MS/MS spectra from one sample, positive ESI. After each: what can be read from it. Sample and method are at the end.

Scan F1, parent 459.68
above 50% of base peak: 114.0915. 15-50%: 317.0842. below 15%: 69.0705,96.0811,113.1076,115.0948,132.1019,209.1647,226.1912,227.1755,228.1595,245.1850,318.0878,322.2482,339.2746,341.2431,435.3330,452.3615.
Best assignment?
Small ions: 114.0915 C6H12NO+, 96.0811 C6H10N+, 69.0705 C5H9+. No formula scored well. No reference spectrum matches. Retention 2.5 min.

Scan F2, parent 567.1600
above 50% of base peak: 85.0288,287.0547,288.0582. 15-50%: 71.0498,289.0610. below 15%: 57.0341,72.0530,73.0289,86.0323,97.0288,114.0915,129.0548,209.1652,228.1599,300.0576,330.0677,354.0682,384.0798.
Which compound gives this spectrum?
Small ions: 129.0548 C6H9O3+, 114.0915 C6H12NO+, 97.0288 C5H5O2+, 85.0288 C4H5O2+, 73.0289 C3H5O2+, 71.0498 C4H7O+, 57.0341 C3H5O+. No formula scored well. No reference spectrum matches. Retention 2.2 min.

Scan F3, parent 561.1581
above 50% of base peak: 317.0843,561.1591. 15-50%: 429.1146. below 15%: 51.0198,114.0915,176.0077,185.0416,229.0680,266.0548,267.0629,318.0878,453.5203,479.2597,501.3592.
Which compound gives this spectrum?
No formula scored well. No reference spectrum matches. Retention 2.3 min.

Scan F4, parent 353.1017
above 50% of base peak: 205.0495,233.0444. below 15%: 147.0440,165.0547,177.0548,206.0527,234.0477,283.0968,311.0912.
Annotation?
No formula scored well. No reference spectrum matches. Retention 2.1 min.

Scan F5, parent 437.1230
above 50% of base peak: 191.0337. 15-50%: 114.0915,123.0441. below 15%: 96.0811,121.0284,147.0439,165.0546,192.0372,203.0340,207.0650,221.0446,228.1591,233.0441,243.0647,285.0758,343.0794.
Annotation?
Small ions: 123.0441 C7H7O2+, 114.0915 C6H12NO+. No formula scored well. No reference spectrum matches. Retention 2.5 min.

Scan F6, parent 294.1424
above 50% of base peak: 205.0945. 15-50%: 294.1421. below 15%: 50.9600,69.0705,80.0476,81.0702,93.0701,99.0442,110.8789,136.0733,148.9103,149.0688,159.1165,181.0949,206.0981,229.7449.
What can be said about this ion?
Small ions: 69.0705 C5H9+. No formula scored well. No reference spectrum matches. Retention 0.8 min.

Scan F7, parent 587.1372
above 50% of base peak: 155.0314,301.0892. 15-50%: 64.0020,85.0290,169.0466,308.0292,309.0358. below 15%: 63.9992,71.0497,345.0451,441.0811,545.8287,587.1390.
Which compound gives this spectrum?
Small ions: 85.0290 C4H5O2+, 71.0497 C4H7O+. No formula scored well. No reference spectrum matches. Retention 2.2 min.

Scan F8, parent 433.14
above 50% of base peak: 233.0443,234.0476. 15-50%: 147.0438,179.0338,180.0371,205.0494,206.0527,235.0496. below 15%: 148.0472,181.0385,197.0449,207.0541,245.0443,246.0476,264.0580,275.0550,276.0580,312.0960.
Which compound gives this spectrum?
Reads as calcium adduct ion (CaC12H31N3O9S+). Confidence 0.55. Retention 2.1 min.

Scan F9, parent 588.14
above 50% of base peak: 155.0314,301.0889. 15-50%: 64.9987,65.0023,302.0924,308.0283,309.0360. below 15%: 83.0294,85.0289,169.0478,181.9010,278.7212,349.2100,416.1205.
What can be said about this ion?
Likely formula C26H28O14 ([M+Na]+, ion C26H28NaO14+). What was isolated is the M+1 isotope of that ion. Confidence 0.90. Retention 2.2 min.

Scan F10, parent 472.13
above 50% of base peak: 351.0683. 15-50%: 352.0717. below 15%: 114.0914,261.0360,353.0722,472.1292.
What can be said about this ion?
Likely formula C22H24O10 ([M+Na]+, ion C22H24NaO10+). What was isolated is the M+1 isotope of that ion. Confidence 0.87. Retention 2.1 min.

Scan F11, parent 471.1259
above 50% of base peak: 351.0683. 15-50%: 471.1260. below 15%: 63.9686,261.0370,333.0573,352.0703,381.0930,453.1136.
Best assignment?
No formula scored well. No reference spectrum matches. Retention 2.1 min.

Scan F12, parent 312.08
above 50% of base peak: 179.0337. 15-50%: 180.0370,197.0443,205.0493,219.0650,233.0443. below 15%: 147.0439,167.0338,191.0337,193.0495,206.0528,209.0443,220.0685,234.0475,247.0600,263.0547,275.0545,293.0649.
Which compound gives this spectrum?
Tentative composition C14H15O8+. What was isolated is the M+1 isotope of that ion. Confidence 0.86. Retention 2.1 min.

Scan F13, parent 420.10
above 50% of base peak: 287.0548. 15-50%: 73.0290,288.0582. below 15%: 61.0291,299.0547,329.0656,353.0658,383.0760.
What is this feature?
Tentative composition C20H19O10+. What was isolated is the M+1 isotope of that ion. Confidence 0.63. Retention 2.2 min.

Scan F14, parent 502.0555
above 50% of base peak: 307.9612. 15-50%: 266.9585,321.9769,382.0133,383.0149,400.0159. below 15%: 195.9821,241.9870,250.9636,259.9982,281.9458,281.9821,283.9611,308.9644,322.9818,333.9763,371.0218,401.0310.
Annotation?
Likely inorganic or metal-containing ion. Confidence 0.80. Retention 2.1 min.

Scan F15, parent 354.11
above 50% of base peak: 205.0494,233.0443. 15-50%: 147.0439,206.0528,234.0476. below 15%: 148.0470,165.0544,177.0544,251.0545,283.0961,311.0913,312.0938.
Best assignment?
No formula scored well. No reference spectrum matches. Retention 2.1 min.

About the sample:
Source: Euphorbiaceae
Acquired on: Q-Exactive Plus
Preparation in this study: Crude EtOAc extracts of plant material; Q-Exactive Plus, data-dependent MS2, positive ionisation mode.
Method: Q-Exactive Plus, ddMS2, positive mode
Setting: New Caledonia
Material: plant crude extract
Extract: ethyl acetate
Data set: New Caledonian Euphorbiaceae part1
Tags: euphorbiaceae, new-caledonia
